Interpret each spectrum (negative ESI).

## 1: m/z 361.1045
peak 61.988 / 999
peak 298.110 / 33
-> Tentative composition C17H17N2O7-. (p = 0.55). Collision energy 27.5.

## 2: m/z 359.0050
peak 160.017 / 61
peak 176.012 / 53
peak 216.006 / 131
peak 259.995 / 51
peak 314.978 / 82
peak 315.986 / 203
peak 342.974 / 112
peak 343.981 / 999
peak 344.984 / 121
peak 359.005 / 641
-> Tentative composition C16H7O10-. (p = 0.85). Collision energy 27.5.

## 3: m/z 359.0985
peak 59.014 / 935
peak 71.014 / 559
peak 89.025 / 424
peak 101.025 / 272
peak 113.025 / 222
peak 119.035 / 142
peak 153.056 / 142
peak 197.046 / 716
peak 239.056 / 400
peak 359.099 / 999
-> [M-H]- of C15H20O10; a weak lead is COc1cc(C(=O)OCC2OC(O)C(O)C(O)C2O)cc(OC)c1O or something close to it. Class: Tannins. (p = 0.64). Collision energy 27.5.
Ranked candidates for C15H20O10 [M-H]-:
0.64 COc1cc(C(=O)OCC2OC(O)C(O)C(O)C2O)cc(OC)c1O
0.36 none of these
Peaks:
59.014: C2H3O2-
71.014: C3H3O2-
89.025: C3H5O3-
101.025: C4H5O3-
113.025: C5H5O3-
119.035: C4H7O4-
153.056: C8H9O3-
197.046: C9H9O5-
239.056: C11H11O6-
359.099: C15H19O10- precursor

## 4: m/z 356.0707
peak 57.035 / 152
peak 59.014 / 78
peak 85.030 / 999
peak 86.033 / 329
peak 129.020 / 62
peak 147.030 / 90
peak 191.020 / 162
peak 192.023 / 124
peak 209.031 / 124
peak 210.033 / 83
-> Low-mass fragments fit 147.030 C5H7O5-, 129.020 C5H5O4-, 85.030 C4H5O2-, 59.014 C2H3O2-, 57.035 C3H5O-. Collision energy 27.5.

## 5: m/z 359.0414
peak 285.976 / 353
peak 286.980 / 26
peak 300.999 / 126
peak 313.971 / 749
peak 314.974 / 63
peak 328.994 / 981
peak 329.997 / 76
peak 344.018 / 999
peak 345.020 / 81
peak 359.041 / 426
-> [M-H]- of C17H12O9; a weak lead is COc1cc2c(=O)oc3c(O)c(OC)c(OC)c4c(=O)oc(c1O)c2c34 or something close to it. (p = 0.50). Collision energy 27.5.

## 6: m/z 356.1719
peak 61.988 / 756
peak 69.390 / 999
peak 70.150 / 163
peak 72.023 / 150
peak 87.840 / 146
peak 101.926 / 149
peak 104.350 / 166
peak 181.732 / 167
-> Tentative composition C17H26NO7-. Some main peaks are unassigned, so the spectrum may be mixed. Collision energy 27.5.

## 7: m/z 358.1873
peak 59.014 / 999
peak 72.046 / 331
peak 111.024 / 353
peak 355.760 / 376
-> Tentative composition C17H28NO7-. (p = 0.89). Collision energy 27.5.
Peaks:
59.014: C2H3O2-
72.046: C3H6NO-

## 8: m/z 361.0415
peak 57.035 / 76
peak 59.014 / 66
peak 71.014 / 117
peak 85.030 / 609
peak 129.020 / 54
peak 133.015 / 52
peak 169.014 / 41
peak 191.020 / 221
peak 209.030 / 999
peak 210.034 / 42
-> Tentatively O=C(OC(C(=O)O)C(O)C(O)C(O)C(=O)O)c1cc(O)c(O)c(O)c1 (C13H14O12, [M-H]-). Class: Organooxygen compounds. (p = 0.67). Collision energy 27.5.
Ranked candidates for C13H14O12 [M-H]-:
0.67 O=C(OC(C(=O)O)C(O)C(O)C(O)C(=O)O)c1cc(O)c(O)c(O)c1
0.33 none of these
Peaks:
57.035: C3H5O-
59.014: C2H3O2-
71.014: C3H3O2-
85.030: C4H5O2-
129.020: C5H5O4-
133.015: C4H5O5-
169.014: C7H5O5-
191.020: C6H7O7-
209.030: C6H9O8-

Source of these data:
Species named by the depositors: Persicaria chinensis
Instrument: Q Exactive
Data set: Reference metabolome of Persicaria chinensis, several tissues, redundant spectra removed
